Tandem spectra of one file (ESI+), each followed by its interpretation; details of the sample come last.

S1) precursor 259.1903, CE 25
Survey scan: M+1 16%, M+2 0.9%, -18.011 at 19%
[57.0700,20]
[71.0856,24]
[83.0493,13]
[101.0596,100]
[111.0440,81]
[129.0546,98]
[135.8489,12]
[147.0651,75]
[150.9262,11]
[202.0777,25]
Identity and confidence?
Likely Mono(2-ethylhexyl) adipate, CCCCC(CC)COC(=O)CCCCC(=O)O or a close isomer (C14H26O4, [M+H]+). Class: Fatty Acyls. tR 1500 s.
Structure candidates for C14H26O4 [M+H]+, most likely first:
- Mono(2-ethylhexyl) adipate, CCCCC(CC)COC(=O)CCCCC(=O)O: 20%
- Diisobutyl adipate, CC(C)COC(=O)CCCCC(=O)OCC(C)C: 4%
- none of these: 76%
Peak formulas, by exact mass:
- 57.0700: C4H9+
- 71.0856: C5H11+ loss of C9H16O4
- 83.0493: C5H7O+ loss of C9H20O3
- 101.0596: C5H9O2+ loss of C9H18O2
- 111.0440: C6H7O2+ loss of C8H20O2
- 129.0546: C6H9O3+ loss of C8H18O
- 147.0651: C6H11O4+ loss of C8H16

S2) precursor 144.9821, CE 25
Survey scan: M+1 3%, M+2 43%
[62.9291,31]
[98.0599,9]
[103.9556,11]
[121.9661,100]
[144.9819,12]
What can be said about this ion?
Likely inorganic or metal-containing ion. tR 1502 s.

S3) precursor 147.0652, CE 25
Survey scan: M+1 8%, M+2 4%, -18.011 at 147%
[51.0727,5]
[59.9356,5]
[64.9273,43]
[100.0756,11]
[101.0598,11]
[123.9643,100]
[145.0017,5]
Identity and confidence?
The ion is C6H11O4+. Some main peaks are unassigned, so the spectrum may be mixed. tR 1502 s.

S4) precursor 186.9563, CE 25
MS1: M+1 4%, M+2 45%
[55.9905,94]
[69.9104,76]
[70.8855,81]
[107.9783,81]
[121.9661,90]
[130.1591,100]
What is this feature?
Likely inorganic or metal-containing ion. tR 1509 s.

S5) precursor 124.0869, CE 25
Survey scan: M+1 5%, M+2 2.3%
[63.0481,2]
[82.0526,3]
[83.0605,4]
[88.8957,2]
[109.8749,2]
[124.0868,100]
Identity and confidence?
The ion is C6H10N3+. tR 1511 s.

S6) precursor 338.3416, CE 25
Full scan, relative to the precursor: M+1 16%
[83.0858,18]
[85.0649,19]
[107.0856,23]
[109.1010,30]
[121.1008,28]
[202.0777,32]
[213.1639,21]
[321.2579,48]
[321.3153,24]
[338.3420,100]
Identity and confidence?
The ion is C22H44NO+. tR 1521 s.
Peak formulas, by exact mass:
- 83.0858: C6H11+
- 85.0649: C5H9O+
- 107.0856: C8H11+
- 109.1010: C8H13+
- 121.1008: C9H13+
- 321.3153: C22H41O+ loss of NH3
- 338.3420: precursor

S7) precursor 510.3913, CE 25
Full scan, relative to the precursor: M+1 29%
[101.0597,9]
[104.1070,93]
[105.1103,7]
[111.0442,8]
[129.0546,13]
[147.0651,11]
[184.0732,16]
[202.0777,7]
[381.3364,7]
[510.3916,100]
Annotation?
Probably LPC O-18:0, C26H56NO6P, as [M+H]+. tR 1524 s.
Peak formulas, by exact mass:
- 101.0597: C5H9O2+
- 104.1070: C5H14NO+
- 111.0442: C6H7O2+
- 129.0546: C6H9O3+
- 184.0732: C5H15NO4P+
- 381.3364: C24H45O3+ loss of C2H12NO3P
- 510.3916: precursor

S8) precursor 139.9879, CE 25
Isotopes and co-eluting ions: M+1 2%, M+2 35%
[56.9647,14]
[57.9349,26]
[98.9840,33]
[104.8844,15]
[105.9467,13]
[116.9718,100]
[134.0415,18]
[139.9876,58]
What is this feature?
Likely inorganic or metal-containing ion. tR 1528 s.

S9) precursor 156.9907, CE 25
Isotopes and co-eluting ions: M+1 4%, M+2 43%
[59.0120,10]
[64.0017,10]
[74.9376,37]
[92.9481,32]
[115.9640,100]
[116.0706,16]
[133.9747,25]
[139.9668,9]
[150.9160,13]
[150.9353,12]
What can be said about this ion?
Likely inorganic or metal-containing ion. tR 1530 s.

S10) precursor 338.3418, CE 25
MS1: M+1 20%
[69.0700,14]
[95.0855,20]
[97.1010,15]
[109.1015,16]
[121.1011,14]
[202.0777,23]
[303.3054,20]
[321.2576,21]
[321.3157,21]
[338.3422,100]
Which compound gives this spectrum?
The ion is C22H44NO+. tR 1541 s.
Peak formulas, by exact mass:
- 69.0700: C5H9+
- 95.0855: C7H11+
- 97.1010: C7H13+
- 109.1015: C8H13+
- 121.1011: C9H13+
- 303.3054: C22H39+ loss of H2O + NH3
- 321.3157: C22H41O+ loss of NH3
- 338.3422: precursor

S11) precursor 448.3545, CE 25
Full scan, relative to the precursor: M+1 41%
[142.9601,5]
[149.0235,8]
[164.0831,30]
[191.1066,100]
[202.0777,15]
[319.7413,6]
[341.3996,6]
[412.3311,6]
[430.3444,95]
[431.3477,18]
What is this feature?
Tentative formulas, best first: C24H51NO4P+ 0.36. Neutral losses: H2O to 430.3444. tR 1550 s.

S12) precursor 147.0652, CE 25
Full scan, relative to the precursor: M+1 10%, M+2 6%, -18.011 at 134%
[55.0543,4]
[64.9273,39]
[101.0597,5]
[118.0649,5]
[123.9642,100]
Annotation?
The ion is C6H11O4+. Some main peaks are unassigned, so the spectrum may be mixed. tR 1554 s.

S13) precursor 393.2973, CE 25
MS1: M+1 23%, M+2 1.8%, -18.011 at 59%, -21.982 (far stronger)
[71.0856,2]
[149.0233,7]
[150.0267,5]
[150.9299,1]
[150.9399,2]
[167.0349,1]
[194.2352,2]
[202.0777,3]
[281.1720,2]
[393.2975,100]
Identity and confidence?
The ion is C22H42NaO4+. A better scan would help confirm this. tR 1556 s.

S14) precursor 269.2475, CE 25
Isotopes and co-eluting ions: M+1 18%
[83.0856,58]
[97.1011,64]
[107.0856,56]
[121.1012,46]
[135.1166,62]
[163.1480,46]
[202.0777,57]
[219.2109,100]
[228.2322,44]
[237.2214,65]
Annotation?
The ion is C17H33O2+. Class: Fatty Acyls. tR 1556 s.
Peak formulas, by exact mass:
- 83.0856: C6H11+ loss of C11H22O2
- 97.1011: C7H13+ loss of C10H20O2
- 107.0856: C8H11+ loss of C9H22O2
- 121.1012: C9H13+ loss of C8H20O2
- 135.1166: C10H15+ loss of C7H18O2
- 219.2109: C16H27+ loss of CH6O2
- 237.2214: C16H29O+ loss of CH4O

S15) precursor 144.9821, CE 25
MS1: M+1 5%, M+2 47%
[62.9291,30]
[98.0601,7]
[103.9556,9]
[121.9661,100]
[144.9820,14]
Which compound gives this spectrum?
Likely inorganic or metal-containing ion. tR 1563 s.

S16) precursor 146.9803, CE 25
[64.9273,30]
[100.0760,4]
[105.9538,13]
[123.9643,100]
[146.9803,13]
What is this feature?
Likely magnesium adduct ion: MgC2H4N2O2Cl+. The spectrum may be mixed. tR 1573 s.

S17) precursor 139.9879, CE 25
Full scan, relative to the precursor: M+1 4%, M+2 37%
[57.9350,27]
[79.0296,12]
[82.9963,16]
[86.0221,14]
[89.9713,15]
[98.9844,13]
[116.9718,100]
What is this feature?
Likely inorganic or metal-containing ion. tR 1580 s.

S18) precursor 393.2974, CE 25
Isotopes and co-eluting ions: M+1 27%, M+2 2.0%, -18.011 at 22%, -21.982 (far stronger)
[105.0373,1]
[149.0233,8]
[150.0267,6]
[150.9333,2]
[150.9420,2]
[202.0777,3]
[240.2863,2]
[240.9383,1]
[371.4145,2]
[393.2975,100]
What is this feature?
The ion is C22H42NaO4+. A better scan would help confirm this. tR 1581 s.

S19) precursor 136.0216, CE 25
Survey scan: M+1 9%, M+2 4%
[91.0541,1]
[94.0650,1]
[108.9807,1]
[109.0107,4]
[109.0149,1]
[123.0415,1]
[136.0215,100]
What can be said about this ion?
The ion is C7H6NS+. tR 1581 s.

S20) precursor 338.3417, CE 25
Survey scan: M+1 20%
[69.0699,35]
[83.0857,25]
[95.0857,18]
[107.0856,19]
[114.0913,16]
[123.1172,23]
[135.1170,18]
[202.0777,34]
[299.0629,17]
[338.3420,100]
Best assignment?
Probably FA 22:1 amide, C22H43NO, as [M+H]+. tR 1582 s.
Peak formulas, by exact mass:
- 69.0699: C5H9+
- 83.0857: C6H11+
- 95.0857: C7H11+
- 107.0856: C8H11+
- 114.0913: C6H12NO+
- 123.1172: C9H15+
- 135.1170: C10H15+
- 338.3420: precursor

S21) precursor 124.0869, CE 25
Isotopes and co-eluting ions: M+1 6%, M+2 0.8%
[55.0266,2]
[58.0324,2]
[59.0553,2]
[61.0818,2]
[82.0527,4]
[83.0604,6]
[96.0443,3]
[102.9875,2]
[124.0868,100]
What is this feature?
The ion is C6H10N3+. tR 1589 s.

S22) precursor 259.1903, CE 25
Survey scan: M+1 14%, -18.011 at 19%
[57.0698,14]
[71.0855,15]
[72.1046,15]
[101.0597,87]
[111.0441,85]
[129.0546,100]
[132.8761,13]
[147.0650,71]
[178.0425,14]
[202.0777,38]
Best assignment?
Likely Mono(2-ethylhexyl) adipate, CCCCC(CC)COC(=O)CCCCC(=O)O or a close isomer (C14H26O4, [M+H]+). Class: Fatty Acyls. tR 1590 s.
Structure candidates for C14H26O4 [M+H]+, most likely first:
- Mono(2-ethylhexyl) adipate, CCCCC(CC)COC(=O)CCCCC(=O)O: 20%
- Diisobutyl adipate, CC(C)COC(=O)CCCCC(=O)OCC(C)C: 4%
- none of these: 76%
Peak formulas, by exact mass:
- 57.0698: C4H9+
- 71.0855: C5H11+ loss of C9H16O4
- 101.0597: C5H9O2+ loss of C9H18O2
- 111.0441: C6H7O2+ loss of C8H20O2
- 129.0546: C6H9O3+ loss of C8H18O
- 147.0650: C6H11O4+ loss of C8H16

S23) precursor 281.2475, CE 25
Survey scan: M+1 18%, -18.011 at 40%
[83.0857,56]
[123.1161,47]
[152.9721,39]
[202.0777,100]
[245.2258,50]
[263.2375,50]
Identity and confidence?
Ion formula probably C18H33O2+. tR 1591 s.
Peak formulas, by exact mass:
- 83.0857: C6H11+ loss of C12H22O2
- 123.1161: C9H15+ loss of C9H18O2
- 245.2258: C18H29+ loss of 2 H2O
- 263.2375: C18H31O+ loss of H2O

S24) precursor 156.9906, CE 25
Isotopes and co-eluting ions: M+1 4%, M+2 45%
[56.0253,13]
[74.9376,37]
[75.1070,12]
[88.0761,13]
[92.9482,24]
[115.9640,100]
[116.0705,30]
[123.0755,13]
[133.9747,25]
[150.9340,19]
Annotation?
Likely inorganic or metal-containing ion. tR 1600 s.

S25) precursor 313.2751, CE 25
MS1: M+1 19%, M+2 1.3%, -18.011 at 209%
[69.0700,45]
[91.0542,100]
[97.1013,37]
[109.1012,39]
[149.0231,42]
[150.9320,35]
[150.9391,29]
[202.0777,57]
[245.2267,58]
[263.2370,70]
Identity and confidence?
Low-mass fragments fit 109.1012 C8H13+, 97.1013 C7H13+, 91.0542 C7H7+, 69.0700 C5H9+. Often a marker: 91.0542 (benzyl or tropylium); isomers are possible. tR 1605 s.

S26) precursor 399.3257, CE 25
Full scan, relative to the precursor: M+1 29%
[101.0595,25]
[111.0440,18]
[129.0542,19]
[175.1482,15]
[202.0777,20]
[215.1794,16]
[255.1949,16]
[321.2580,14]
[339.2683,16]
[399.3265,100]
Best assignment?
Ion formula probably C27H43O2+. tR 1606 s.
Peak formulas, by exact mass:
- 101.0595: C5H9O2+
- 111.0440: C6H7O2+
- 175.1482: C13H19+
- 215.1794: C16H23+ loss of C11H20O2
- 321.2580: C24H33+ loss of C3H10O2
- 339.2683: C24H35O+ loss of C3H8O
- 399.3265: precursor

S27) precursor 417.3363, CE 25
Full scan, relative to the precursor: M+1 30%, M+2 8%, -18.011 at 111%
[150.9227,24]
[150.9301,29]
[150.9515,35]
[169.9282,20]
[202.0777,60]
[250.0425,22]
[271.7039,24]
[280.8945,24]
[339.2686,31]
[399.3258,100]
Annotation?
Ion formula probably C27H45O3+. Some main peaks are unassigned, so the spectrum may be mixed. tR 1608 s.

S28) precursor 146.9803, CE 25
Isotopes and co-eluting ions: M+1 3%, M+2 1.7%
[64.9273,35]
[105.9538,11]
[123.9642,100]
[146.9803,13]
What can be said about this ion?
Likely inorganic or metal-containing ion. tR 1608 s.

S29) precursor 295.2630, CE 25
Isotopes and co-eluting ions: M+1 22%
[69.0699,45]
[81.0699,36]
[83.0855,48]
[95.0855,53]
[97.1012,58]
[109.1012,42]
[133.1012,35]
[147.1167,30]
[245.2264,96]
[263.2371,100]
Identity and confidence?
Tentatively the lipid FA 18:1;O methyl ester (C19H36O3, [M+H-H2O]+). tR 1619 s.
Peak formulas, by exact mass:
- 69.0699: C5H9+
- 81.0699: C6H9+
- 83.0855: C6H11+
- 95.0855: C7H11+
- 97.1012: C7H13+ loss of C12H22O2
- 109.1012: C8H13+ loss of C11H22O2
- 133.1012: C10H13+ loss of C9H22O2
- 147.1167: C11H15+ loss of C8H20O2
- 245.2264: C18H29+ loss of CH6O2
- 263.2371: C18H31O+ loss of CH4O

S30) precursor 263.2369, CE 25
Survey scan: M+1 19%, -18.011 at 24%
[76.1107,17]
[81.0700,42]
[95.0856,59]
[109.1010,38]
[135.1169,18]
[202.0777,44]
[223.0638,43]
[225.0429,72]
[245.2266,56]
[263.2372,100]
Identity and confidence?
The ion is C18H31O+. tR 1619 s.
Peak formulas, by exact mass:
- 81.0700: C6H9+ loss of C12H22O
- 95.0856: C7H11+ loss of C11H20O
- 109.1010: C8H13+ loss of C10H18O
- 135.1169: C10H15+ loss of C8H16O
- 245.2266: C18H29+ loss of H2O
- 263.2372: precursor

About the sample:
Source: Homo sapiens
Instrument: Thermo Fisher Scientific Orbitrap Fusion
Clinical group: maternal vitamin D deficient (25-D <20 ng/mL)
Extract: methanol
Material: infant stool
Run details: chromatography: Reversed phase; Phenomenex Luna C18 (100 mm x 1 mm, 3-micron, 100 angstrom Pore); sample source: Infant Stool MS Ionization; vitamin d status: Low
Data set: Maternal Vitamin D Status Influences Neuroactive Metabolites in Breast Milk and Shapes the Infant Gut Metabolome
